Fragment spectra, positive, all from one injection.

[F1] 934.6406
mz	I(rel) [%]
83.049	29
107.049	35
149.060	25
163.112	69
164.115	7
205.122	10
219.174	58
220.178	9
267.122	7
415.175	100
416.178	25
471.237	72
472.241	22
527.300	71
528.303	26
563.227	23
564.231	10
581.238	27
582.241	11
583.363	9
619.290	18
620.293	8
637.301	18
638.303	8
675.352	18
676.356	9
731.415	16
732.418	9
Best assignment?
Likely CC(C)(C)c1cc(CCC(=O)OCC(CO)(COC(=O)CCc2cc(C(C)(C)C)c(O)c(C(C)(C)C)c2)COC(=O)CCc2cc(C(C)(C)C)c(O)c(C(C)(C)C)c2)cc(C(C)(C)C)c1O (C56H84O10, [M+NH4]+). Confidence 0.75. RT 6.0 min.
Peaks:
  83.049 C5H7O+
  107.049 C7H7O+ hydroxybenzyl
  149.060 C9H9O2+
  163.112 C11H15O+
  205.122 C13H17O2+
  219.174 C15H23O+ (piece *Cc1cc(C(C)(C)C)c(O)c(C(C)(C)C)c1)
  267.122 C14H19O5+
  415.175 C23H27O7+
  471.237 C27H35O7+
  527.300 C31H43O7+
  581.238 C32H37O10+
  583.363 C35H51O7+
  637.301 C36H45O10+
Candidates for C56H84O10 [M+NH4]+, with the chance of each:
  CC(C)(C)c1cc(CCC(=O)OCC(CO)(COC(=O)CCc2cc(C(C)(C)C)c(O)c(C(C)(C)C)c2)COC(=O)CCc2cc(C(C)(C)C)c(O)c(C(C)(C)C)c2)cc(C(C)(C)C)c1O, p=0.75
  other, p=0.25

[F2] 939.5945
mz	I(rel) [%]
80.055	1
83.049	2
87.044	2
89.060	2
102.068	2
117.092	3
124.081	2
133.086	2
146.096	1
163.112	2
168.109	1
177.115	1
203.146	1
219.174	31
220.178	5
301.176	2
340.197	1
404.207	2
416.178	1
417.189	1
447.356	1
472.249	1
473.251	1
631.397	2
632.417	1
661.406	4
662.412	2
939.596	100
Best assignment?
C56H84NaO10+; most likely C56H84O10 as [M+Na]+. No structure assigned. Confidence 0.77. RT 6.0 min.
Peaks:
  83.049 C5H7O+
  87.044 C4H7O2+
  163.112 C11H15O+
  219.174 C15H23O+
  301.176 C17H26NaO3+
  661.406 C39H58NaO7+
  939.596 C56H84NaO10+ precursor
Candidates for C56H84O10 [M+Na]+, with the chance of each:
  CC(C)(C)c1cc(CCC(=O)OCC(CO)(COC(=O)CCc2cc(C(C)(C)C)c(O)c(C(C)(C)C)c2)COC(=O)CCc2cc(C(C)(C)C)c(O)c(C(C)(C)C)c2)cc(C(C)(C)C)c1O, p=0.50
  other, p=0.50

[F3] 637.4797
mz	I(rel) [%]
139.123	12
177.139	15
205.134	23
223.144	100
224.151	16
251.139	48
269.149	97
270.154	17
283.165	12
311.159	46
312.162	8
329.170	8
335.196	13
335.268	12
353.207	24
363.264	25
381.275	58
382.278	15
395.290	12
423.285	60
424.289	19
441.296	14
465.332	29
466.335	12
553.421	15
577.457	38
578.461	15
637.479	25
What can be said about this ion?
Neutral losses: C2H4O2 to 577.457. Candidate ion formulas, none certain: C36H65N2O7+ 0.48. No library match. RT 6.1 min.

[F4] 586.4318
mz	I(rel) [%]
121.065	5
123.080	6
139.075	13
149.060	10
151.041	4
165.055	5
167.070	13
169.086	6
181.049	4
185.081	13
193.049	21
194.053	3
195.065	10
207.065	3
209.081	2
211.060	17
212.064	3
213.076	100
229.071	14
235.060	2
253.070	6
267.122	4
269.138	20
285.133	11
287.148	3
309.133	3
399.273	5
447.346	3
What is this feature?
Ion formula probably C32H60NO8+. Confidence 0.59. RT 6.1 min.
Peaks:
  121.065 C8H9O+
  123.080 C8H11O+
  139.075 C8H11O2+
  149.060 C9H9O2+
  165.055 C9H9O3+
  167.070 C9H11O3+
  169.086 C9H13O3+
  185.081 C9H13O4+
  193.049 C10H9O4+
  195.065 C10H11O4+
  211.060 C10H11O5+
  213.076 C10H13O5+
  229.071 C10H13O6+
  253.070 C12H13O6+
  267.122 C14H19O5+
  269.138 C14H21O5+
  285.133 C14H21O6+
  399.273 C22H39O6+

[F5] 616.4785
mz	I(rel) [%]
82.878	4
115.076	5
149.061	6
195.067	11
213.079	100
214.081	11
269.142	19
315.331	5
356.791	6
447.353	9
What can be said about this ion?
Ion formula probably C34H66NO8+. Confidence 0.57. RT 6.1 min.
Peaks:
  115.076 C6H11O2+
  195.067 C13H9NO+•
  213.079 C13H11NO2+•
  269.142 C17H19NO2+•

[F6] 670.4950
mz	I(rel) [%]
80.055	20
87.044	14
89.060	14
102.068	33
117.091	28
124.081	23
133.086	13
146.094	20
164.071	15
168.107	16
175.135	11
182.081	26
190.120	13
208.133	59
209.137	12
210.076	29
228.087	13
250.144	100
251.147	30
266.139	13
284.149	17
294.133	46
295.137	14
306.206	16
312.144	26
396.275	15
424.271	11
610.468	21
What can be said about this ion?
No formula scored well. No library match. RT 6.1 min.

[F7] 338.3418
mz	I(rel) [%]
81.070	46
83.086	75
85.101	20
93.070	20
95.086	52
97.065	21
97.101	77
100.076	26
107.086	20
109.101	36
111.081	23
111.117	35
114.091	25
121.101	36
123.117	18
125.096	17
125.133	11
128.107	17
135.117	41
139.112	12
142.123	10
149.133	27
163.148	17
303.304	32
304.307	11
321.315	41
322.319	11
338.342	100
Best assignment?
C22H44NO+; most likely C22H43NO as [M+H]+. No structure assigned. Likely class: Fatty Acyls. Confidence 0.98. RT 6.2 min.
Peaks:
  81.070 C6H9+
  83.086 C6H11+
  85.101 C6H13+
  93.070 C7H9+
  95.086 C7H11+
  97.065 C6H9O+
  97.101 C7H13+
  100.076 C5H10NO+
  107.086 C8H11+
  109.101 C8H13+
  111.081 C7H11O+
  111.117 C8H15+
  114.091 C6H12NO+
  121.101 C9H13+
  123.117 C9H15+
  125.096 C8H13O+
  125.133 C9H17+
  128.107 C7H14NO+
  135.117 C10H15+
  139.112 C9H15O+
  142.123 C8H16NO+
  149.133 C11H17+
  163.148 C12H19+
  303.304 C22H39+
  321.315 C22H41O+
  338.342 C22H44NO+ precursor

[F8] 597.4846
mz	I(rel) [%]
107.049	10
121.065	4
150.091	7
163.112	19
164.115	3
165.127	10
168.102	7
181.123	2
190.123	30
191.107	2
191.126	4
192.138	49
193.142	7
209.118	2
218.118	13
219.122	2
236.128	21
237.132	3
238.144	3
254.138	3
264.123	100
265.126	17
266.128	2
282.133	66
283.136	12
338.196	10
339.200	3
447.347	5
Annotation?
Ion formula probably C39H65O4+. This scan alone may not settle the call. Much of the strong signal is not assigned to this ion. RT 6.2 min.

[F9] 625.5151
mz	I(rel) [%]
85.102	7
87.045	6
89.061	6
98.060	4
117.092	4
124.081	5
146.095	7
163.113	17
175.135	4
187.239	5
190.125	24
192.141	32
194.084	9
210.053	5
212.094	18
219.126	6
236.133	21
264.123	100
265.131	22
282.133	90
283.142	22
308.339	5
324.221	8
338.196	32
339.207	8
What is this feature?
No formula scored well. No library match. RT 6.2 min.

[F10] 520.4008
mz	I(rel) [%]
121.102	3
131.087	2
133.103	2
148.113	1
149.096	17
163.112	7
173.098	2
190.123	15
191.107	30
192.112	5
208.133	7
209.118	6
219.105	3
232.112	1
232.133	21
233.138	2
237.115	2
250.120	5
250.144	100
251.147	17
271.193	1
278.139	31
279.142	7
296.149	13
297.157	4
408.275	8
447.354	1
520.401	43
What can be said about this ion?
Candidate ion formulas, none certain: C31H54NO5+ 0.73. Under C31H54NO5+: fragment formulas: 408.275 C23H38NO5+, 296.149 C15H22NO5+, 278.139 C15H20NO4+, 250.144 C14H20NO3+, 232.133 C14H18NO2+, 209.118 C12H17O3+, 208.133 C12H18NO2+, 191.107 C12H15O2+, 190.123 C12H16NO+, 163.112 C11H15O+, 149.096 C10H13O+. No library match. RT 6.3 min.

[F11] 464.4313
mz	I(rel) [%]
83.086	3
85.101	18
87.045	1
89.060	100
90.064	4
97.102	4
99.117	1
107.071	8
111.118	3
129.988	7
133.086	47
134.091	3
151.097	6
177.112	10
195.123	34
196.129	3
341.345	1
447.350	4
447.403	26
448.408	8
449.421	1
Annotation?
Tentatively 2-[2-[2-(2-octadecoxyethoxy)ethoxy]ethoxy]ethanol, CCCCCCCCCCCCCCCCCCOCCOCCOCCOCCO or a related isomer (C26H54O5, [M+NH4]+). Likely class: Organooxygen compounds. Confidence 0.69. RT 6.3 min.
Peaks:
  85.101 C6H13+
  107.071 C4H11O3+
  151.097 C6H15O4+
  195.123 C8H19O5+
  447.403 C26H55O5+
Candidates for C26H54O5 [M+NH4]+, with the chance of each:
  2-[2-[2-(2-octadecoxyethoxy)ethoxy]ethoxy]ethanol, CCCCCCCCCCCCCCCCCCOCCOCCOCCOCCO, p=0.69
  other, p=0.31

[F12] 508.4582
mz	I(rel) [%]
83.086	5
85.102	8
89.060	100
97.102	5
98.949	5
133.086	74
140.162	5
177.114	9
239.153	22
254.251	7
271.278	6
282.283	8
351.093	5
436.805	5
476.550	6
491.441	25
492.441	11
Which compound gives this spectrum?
No formula scored well. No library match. RT 6.3 min.

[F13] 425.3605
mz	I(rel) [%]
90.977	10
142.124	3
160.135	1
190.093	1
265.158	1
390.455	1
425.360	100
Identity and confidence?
The ion is C24H50NaO4+. Another ion of the same compound would help confirm this. RT 6.3 min.

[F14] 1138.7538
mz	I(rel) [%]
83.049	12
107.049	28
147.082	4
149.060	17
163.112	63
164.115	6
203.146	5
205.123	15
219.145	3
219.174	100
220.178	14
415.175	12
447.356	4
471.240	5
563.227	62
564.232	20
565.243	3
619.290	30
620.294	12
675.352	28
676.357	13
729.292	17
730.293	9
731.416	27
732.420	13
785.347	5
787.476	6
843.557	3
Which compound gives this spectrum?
Ion formula probably C69H104NO12+. Confidence 0.55. RT 6.3 min.
Peaks:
  83.049 C5H7O+
  107.049 C7H7O+
  149.060 C9H9O2+
  163.112 C11H15O+
  205.123 C13H17O2+
  219.174 C15H23O+
  415.175 C23H27O7+
  471.240 C27H35O7+
  675.352 C40H51O9+
  729.292 C41H45O12+
  731.416 C44H59O9+
  787.476 C48H67O9+
Candidates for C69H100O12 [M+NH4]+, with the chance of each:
  CC(C)(C)c1cc(CCC(=O)OC(OC(=O)CCc2cc(C(C)(C)C)c(O)c(C(C)(C)C)c2)(OC(=O)CCc2cc(C(C)(C)C)c(O)c(C(C)(C)C)c2)OC(=O)CCc2cc(C(C)(C)C)c(O)c(C(C)(C)C)c2)cc(C(C)(C)C)c1O, p=0.11
  CC(C)(C)c1cc(CCC(=O)OCC(COC(=O)CCc2cc(C(C)(C)C)c(O)c(C(C)(C)C)c2)(COC(=O)CCc2cc(C(C)(C)C)c(O)c(C(C)(C)C)c2)COC(=O)CCc2cc(C(C)(C)C)c(O)c(C(C)(C)C)c2)ccc1O, p=0.09
  other, p=0.80

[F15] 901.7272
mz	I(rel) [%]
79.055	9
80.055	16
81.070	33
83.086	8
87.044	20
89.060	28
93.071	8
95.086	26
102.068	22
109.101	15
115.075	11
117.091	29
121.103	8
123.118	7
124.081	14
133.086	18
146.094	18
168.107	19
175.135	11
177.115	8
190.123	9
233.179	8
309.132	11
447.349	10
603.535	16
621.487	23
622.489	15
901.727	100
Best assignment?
Ion formula probably C57H98NaO6+. RT 6.4 min.
Peaks:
  79.055 C6H7+
  81.070 C6H9+
  83.086 C6H11+
  87.044 C4H7O2+
  93.071 C7H9+
  95.086 C7H11+
  109.101 C8H13+
  115.075 C6H11O2+
  117.091 C6H13O2+
  447.349 C28H47O4+
  901.727 C57H98NaO6+ precursor

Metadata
Sample origin: Zea mays with Bacillus subtilis
Acquired on: Q-Exactive
Preparation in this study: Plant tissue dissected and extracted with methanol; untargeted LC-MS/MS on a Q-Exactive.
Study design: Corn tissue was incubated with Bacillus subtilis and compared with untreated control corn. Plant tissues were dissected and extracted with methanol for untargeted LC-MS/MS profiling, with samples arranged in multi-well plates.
Treatment: Bacillus subtilis inoculation
Extract: methanol
Material: corn plant tissue
Study: Corn-Bacillus Interaction V
Repository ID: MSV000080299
